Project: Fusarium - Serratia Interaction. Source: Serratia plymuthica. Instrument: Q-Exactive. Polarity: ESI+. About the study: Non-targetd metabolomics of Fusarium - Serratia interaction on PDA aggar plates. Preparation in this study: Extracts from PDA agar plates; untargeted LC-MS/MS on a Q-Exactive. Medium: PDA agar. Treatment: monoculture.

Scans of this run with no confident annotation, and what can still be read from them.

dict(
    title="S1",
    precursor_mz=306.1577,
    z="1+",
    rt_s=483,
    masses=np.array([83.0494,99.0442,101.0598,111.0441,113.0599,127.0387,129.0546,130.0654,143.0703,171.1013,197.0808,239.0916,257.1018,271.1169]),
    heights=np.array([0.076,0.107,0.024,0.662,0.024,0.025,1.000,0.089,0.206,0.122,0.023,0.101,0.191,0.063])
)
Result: Fragments with one fitting formula: 143.0703 C7H11O3+, 130.0654 C9H8N+, 99.0442 C5H7O2+, 83.0494 C5H7O+.

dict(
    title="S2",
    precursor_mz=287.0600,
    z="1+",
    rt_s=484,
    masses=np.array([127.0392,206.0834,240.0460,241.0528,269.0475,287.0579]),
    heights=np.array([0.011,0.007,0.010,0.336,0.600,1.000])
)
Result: Ion formula probably C15H12ClN2O2+.
Assigned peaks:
287.0579 = C15H12ClN2O2+ precursor
269.0475 = C15H10ClN2O+ (loss of H2O)
241.0528 = C14H10ClN2+ (loss of CH2O2)

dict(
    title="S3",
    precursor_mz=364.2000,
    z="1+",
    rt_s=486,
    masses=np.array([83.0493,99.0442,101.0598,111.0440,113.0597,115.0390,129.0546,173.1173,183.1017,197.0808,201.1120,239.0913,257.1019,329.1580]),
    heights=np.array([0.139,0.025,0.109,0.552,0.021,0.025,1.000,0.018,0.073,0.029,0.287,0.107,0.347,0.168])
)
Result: Fragments with one fitting formula: 101.0598 C5H9O2+, 83.0493 C5H7O+.

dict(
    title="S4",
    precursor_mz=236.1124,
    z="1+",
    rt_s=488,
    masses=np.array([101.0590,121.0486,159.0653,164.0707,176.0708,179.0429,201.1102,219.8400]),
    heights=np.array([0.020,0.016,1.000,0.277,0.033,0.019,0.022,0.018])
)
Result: Ion formula probably C9H18NO6+.
Assigned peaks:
164.0707 = C9H10NO2+ (loss of H8O4)
159.0653 = C7H11O4+ (loss of C2H7NO2)

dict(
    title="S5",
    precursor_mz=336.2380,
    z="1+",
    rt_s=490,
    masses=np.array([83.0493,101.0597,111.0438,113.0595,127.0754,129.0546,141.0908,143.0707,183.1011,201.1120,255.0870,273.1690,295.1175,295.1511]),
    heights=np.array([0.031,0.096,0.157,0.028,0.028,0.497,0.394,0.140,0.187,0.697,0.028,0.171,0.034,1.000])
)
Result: Ion formula probably C16H34NO6+. Some main peaks are unassigned, so the spectrum may be mixed.

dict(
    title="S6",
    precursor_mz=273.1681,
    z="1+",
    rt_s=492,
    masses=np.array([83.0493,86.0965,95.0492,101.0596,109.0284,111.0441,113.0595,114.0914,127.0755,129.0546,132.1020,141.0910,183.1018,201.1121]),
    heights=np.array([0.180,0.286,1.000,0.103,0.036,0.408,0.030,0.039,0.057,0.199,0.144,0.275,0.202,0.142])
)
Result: Fragments with one fitting formula: 127.0755 C7H11O2+, 86.0965 C5H12N+, 83.0493 C5H7O+. Often a marker: 86.0965 (leucine or isoleucine immonium); isomers are possible.

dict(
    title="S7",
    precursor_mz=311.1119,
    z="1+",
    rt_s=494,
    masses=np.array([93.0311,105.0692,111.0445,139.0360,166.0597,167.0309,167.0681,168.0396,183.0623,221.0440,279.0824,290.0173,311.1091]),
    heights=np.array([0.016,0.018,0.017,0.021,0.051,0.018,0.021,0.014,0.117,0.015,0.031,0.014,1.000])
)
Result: Ion formula probably C13H20NaO7+. May be an in-source fragment.
Assigned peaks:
311.1091 = C13H20NaO7+ precursor
279.0824 = C12H16NaO6+ (loss of CH4O)
183.0623 = C7H12NaO4+
167.0681 = C7H12NaO3+
167.0309 = C6H8NaO4+
139.0360 = C5H8NaO3+
111.0445 = C6H7O2+
105.0692 = C8H9+
93.0311 = C4H6NaO+

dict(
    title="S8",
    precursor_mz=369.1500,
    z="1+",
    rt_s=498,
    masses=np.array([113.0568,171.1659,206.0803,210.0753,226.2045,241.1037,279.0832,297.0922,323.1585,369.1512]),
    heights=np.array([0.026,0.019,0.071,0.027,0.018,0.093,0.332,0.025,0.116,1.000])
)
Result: C16H26NaO8+; most likely C16H26O8 as [M+Na]+. No structure assigned. This scan alone may not settle the call.
Assigned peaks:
369.1512 = C16H26NaO8+ precursor
279.0832 = C12H16NaO6+ (loss of C4H10O2)
241.1037 = C10H18NaO5+
113.0568 = C4H10NaO2+
Possible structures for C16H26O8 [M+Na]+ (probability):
0.13 6-[4-(5-carboxypentanoyloxy)butoxy]-6-oxohexanoic acid, O=C(O)CCCCC(=O)OCCCCOC(=O)CCCCC(=O)O
0.87 other

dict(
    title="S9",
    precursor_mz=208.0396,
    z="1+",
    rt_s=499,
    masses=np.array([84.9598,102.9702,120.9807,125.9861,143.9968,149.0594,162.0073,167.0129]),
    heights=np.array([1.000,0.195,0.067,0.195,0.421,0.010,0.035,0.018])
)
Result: Probably not a sample metabolite as such: calcium adduct ion, CaC7H10N3O2+.

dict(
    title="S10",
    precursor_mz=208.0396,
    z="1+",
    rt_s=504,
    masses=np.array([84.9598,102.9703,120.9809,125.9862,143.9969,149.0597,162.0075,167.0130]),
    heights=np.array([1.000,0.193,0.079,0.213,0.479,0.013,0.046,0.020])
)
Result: Probably not a sample metabolite as such: calcium adduct ion, CaC7H10N3O2+.

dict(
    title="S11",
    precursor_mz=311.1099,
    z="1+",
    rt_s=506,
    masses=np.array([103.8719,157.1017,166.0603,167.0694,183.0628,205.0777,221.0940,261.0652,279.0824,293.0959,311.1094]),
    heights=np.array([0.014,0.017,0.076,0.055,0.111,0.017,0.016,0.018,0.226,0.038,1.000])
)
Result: Composition C13H20NaO7+; not identified further. This ion alone may not settle the call.

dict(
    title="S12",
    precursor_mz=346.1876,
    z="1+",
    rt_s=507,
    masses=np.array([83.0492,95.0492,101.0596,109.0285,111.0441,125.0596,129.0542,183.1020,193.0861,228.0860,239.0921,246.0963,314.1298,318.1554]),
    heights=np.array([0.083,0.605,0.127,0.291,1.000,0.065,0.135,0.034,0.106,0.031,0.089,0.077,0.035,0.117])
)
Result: C16H28NO7+; most likely C16H24O7 as [M+NH4]+. No structure assigned.
Assigned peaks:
318.1554 = C14H24NO7+ (loss of C2H4)
246.0963 = C10H16NO6+
129.0542 = C6H9O3+
125.0596 = C7H9O2+
111.0441 = C6H7O2+
109.0285 = C6H5O2+
101.0596 = C5H9O2+
95.0492 = C6H7O+
83.0492 = C5H7O+

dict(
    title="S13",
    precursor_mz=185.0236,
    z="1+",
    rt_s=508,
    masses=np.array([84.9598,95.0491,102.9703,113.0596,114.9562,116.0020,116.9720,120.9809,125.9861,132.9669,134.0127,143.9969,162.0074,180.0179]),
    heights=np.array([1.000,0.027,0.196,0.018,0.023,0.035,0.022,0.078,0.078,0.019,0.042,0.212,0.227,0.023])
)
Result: Probably not a sample metabolite as such: calcium adduct ion, CaC5H9N2O3+.

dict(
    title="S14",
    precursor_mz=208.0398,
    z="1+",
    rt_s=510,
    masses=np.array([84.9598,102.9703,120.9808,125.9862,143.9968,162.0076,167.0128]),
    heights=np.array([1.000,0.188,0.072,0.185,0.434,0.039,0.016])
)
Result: Probably not a sample metabolite as such: calcium adduct ion, CaC7H10N3O2+.

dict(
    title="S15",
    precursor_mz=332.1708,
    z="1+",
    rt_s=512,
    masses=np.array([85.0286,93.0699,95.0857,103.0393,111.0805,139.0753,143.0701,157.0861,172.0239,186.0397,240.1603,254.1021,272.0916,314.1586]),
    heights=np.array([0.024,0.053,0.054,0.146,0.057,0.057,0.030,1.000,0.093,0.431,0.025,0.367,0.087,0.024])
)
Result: C15H26NO7+; most likely C15H25NO7 as [M+H]+. No structure assigned.
Assigned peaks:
254.1021 = C12H16NO5+ (loss of C3H10O2)
186.0397 = C7H8NO5+
172.0239 = C6H6NO5+
157.0861 = C8H13O3+
139.0753 = C8H11O2+
111.0805 = C7H11O+
103.0393 = C4H7O3+
95.0857 = C7H11+
93.0699 = C7H9+

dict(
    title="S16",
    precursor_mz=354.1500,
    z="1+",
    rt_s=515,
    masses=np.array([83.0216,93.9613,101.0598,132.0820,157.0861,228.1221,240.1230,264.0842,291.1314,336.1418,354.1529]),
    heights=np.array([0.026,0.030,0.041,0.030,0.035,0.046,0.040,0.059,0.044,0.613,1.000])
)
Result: Fragments with one fitting formula: 157.0861 C8H13O3+, 101.0598 C5H9O2+.

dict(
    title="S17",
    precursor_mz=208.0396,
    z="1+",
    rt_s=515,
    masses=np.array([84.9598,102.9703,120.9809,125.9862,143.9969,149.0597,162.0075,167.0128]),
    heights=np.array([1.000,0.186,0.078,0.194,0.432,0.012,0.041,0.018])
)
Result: Probably not a sample metabolite as such: calcium adduct ion, CaC7H10N3O2+.

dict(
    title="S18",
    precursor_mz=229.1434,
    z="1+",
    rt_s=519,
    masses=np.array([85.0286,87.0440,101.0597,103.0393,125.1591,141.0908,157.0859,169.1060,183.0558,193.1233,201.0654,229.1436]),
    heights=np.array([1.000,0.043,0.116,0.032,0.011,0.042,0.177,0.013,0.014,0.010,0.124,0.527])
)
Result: Composition C12H21O4+; not identified further. This scan alone may not settle the call.
Assigned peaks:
229.1436 = C12H21O4+ precursor
157.0859 = C8H13O3+ (loss of C4H8O)
141.0908 = C8H13O2+ (loss of C4H8O2)
101.0597 = C5H9O2+
87.0440 = C4H7O2+
85.0286 = C4H5O2+

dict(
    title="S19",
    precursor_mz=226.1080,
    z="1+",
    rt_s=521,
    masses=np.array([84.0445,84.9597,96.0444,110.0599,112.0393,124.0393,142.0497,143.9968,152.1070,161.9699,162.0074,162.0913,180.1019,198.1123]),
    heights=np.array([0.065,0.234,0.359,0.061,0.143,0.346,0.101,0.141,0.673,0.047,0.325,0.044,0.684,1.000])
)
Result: C11H16NO4+; most likely C11H15NO4 as [M+H]+. No structure assigned. Likely class: Carboxylic acids and derivatives.
Assigned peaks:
198.1123 = C10H16NO3+ (loss of CO)
180.1019 = C10H14NO2+ (loss of CH2O2)
162.0913 = C10H12NO+ (loss of CH2O2 + H2O)
152.1070 = C9H14NO+ (loss of C2H2O3)
142.0497 = C6H8NO3+ (loss of C5H8O)
124.0393 = C6H6NO2+
112.0393 = C5H6NO2+
110.0599 = C6H8NO+
96.0444 = C5H6NO+
84.0445 = C4H6NO+
Possible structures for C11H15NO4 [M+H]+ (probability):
0.15 CC(C)CC(C(=O)O)N(C=O)c1ccco1 (in silico)
0.85 other

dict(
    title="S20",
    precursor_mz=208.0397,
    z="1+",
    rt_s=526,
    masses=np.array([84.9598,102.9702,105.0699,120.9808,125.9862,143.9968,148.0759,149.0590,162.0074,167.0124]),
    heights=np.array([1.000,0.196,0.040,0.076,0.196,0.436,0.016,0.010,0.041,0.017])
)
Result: Probably not a sample metabolite as such: calcium adduct ion, CaC7H10N3O2+.

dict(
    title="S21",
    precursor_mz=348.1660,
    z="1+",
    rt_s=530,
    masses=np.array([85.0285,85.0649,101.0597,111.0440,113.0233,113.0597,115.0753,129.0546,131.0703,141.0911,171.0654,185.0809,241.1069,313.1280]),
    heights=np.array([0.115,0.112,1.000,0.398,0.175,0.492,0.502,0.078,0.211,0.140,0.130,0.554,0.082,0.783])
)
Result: C15H26NO8+; most likely C15H22O8 as [M+NH4]+. No structure assigned.
Assigned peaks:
313.1280 = C15H21O7+ (loss of H2O + NH3)
241.1069 = C12H17O5+
185.0809 = C9H13O4+
171.0654 = C8H11O4+
141.0911 = C8H13O2+
131.0703 = C6H11O3+
129.0546 = C6H9O3+
115.0753 = C6H11O2+
113.0597 = C6H9O2+
113.0233 = C5H5O3+
111.0440 = C6H7O2+
101.0597 = C5H9O2+
85.0649 = C5H9O+
85.0285 = C4H5O2+

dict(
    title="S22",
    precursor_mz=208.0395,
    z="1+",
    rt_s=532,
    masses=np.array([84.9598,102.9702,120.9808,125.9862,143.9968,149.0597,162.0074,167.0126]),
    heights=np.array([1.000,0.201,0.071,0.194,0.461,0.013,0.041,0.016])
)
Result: Probably not a sample metabolite as such: calcium adduct ion, CaC7H10N3O2+.

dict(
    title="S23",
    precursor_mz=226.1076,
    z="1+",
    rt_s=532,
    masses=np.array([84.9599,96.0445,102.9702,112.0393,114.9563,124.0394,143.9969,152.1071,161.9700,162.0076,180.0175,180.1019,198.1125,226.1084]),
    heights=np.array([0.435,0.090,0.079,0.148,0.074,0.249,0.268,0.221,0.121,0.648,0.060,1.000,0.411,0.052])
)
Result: C11H16NO4+; most likely C11H15NO4 as [M+H]+. No structure assigned. Likely class: Carboxylic acids and derivatives.
Assigned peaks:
226.1084 = C11H16NO4+ precursor
198.1125 = C10H16NO3+ (loss of CO)
180.1019 = C10H14NO2+ (loss of CH2O2)
152.1071 = C9H14NO+ (loss of C2H2O3)
124.0394 = C6H6NO2+
112.0393 = C5H6NO2+
96.0445 = C5H6NO+
Possible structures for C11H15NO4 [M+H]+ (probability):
0.15 CC(C)CC(C(=O)O)N(C=O)c1ccco1 (in silico)
0.85 other

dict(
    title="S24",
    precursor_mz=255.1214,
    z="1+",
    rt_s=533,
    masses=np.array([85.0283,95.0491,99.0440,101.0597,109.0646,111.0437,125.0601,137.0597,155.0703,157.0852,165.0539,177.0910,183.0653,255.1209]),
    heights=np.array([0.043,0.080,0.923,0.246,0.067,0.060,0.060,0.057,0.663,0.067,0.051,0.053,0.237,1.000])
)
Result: Fragments with one fitting formula: 125.0601 C7H9O2+. Candidate ion formulas, none certain: C13H19O5+ 0.48.

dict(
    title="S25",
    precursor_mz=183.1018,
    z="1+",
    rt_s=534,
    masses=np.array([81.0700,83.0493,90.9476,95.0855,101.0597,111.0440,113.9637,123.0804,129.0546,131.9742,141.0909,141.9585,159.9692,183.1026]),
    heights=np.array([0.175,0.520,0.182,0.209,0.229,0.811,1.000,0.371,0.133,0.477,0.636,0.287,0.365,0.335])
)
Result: Composition C10H15O3+; not identified further.
Assigned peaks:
183.1026 = C10H15O3+ precursor
141.0909 = C8H13O2+ (loss of C2H2O)
129.0546 = C6H9O3+ (loss of C4H6)
123.0804 = C8H11O+ (loss of C2H4O2)
111.0440 = C6H7O2+ (loss of C4H8O)
101.0597 = C5H9O2+ (loss of C5H6O)
95.0855 = C7H11+ (loss of C3H4O3)
83.0493 = C5H7O+
81.0700 = C6H9+

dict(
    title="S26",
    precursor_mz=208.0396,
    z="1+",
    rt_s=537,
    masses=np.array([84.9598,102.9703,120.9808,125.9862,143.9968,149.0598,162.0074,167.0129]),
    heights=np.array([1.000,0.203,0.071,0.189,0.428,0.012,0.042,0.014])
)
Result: Probably not a sample metabolite as such: calcium adduct ion, CaC7H10N3O2+.

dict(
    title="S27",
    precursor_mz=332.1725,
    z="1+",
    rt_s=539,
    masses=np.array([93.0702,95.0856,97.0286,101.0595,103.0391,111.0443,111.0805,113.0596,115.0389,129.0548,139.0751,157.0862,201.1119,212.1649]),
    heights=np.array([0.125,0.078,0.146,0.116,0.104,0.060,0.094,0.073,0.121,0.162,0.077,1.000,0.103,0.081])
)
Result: Ion formula probably C15H26NO7+. This scan alone may not settle the call.
Assigned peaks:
212.1649 = C12H22NO2+
201.1119 = C10H17O4+
157.0862 = C8H13O3+
139.0751 = C8H11O2+
129.0548 = C6H9O3+
115.0389 = C5H7O3+
113.0596 = C6H9O2+
111.0805 = C7H11O+
111.0443 = C6H7O2+
103.0391 = C4H7O3+
101.0595 = C5H9O2+
97.0286 = C5H5O2+
95.0856 = C7H11+
93.0702 = C7H9+

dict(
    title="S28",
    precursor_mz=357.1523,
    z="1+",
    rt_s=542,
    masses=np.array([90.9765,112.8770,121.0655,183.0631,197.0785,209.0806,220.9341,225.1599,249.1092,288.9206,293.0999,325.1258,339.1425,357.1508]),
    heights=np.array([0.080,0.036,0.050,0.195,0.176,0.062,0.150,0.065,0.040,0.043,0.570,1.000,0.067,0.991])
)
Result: C15H26NaO8+; most likely C15H26O8 as [M+Na]+. No structure assigned.
Assigned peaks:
357.1508 = C15H26NaO8+ precursor
339.1425 = C15H24NaO7+ (loss of H2O)
325.1258 = C14H22NaO7+ (loss of CH4O)
197.0785 = C8H14NaO4+
183.0631 = C7H12NaO4+
121.0655 = C8H9O+

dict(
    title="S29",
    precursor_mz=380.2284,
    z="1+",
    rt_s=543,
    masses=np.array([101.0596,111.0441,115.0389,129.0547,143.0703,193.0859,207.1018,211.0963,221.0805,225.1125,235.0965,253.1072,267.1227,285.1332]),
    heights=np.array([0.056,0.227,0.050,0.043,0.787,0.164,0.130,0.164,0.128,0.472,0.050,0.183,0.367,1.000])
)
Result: Fragments with one fitting formula: 143.0703 C7H11O3+, 115.0389 C5H7O3+, 111.0441 C6H7O2+. Candidate ion formulas, none certain: C17H34NO8+ 0.38.
